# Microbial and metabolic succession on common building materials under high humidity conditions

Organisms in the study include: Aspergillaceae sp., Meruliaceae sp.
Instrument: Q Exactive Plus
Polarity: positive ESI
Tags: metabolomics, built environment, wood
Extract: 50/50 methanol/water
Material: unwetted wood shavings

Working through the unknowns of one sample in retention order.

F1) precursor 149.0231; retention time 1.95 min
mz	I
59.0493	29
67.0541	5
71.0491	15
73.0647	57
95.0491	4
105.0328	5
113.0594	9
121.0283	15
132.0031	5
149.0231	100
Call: Best ion formula, uncertain: C8H5O3+. This scan alone may not settle the call.

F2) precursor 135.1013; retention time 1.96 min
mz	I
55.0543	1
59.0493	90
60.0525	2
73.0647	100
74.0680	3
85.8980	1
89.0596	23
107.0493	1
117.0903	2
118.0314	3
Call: [M+H]+ of C6H14O3, probably 2-(2-Ethoxyethoxy)ethanol, CCOCCOCCO. (p = 0.79).
Peak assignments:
- m/z 89.0596 C4H9O2+ loss of C2H6O
- m/z 73.0647 C4H9O+ loss of C2H6O2
- m/z 59.0493 C3H7O+ loss of C3H8O2
Ranked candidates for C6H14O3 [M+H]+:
- 2-(2-Ethoxyethoxy)ethanol, CCOCCOCCO (79%)
- not listed (21%)

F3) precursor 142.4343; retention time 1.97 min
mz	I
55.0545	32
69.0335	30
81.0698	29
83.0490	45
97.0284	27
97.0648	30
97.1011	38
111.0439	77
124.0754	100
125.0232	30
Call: No formula scored well. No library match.

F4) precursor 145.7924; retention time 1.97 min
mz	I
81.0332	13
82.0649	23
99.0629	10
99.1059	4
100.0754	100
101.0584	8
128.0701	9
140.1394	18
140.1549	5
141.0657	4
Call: No formula scored well. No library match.

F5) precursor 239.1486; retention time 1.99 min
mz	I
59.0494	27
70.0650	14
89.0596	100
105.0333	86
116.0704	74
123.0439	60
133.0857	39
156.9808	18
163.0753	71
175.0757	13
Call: Fragments with one fitting formula: 133.0857 C6H13O3+, 116.0704 C5H10NO2+, 89.0596 C4H9O2+, 70.0650 C4H8N+, 59.0494 C3H7O+. Often a marker: 133.0857 (polyethylene glycol unit), 89.0596 (polyethylene glycol unit); isomers are possible. No formula scored well. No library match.

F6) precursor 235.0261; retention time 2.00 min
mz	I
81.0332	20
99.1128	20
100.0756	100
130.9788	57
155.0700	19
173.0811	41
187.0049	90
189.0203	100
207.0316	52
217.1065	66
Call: Reads as iron adduct ion (FeC7H15O5+). (p = 0.77)

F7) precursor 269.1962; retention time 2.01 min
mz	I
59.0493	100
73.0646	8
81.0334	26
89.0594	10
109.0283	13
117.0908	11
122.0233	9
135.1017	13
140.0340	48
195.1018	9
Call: Tentatively Diglyme, COCCOCCOC (C6H14O3, [2M+H]+). This ion alone may not settle the call. (p = 0.53).
Peak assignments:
- m/z 135.1017 C6H15O3+
- m/z 117.0908 C6H13O2+
- m/z 89.0594 C4H9O2+
- m/z 81.0334 C5H5O+
- m/z 73.0646 C4H9O+
- m/z 59.0493 C3H7O+

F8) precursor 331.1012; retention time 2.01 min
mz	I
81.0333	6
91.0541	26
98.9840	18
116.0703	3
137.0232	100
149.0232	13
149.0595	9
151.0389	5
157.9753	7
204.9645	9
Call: Best ion formula, uncertain: C14H19O9+. (p = 0.65).
Peak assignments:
- m/z 151.0389 C8H7O3+
- m/z 149.0595 C9H9O2+
- m/z 149.0232 C8H5O3+
- m/z 137.0232 C7H5O3+
- m/z 91.0541 C7H7+
- m/z 81.0333 C5H5O+
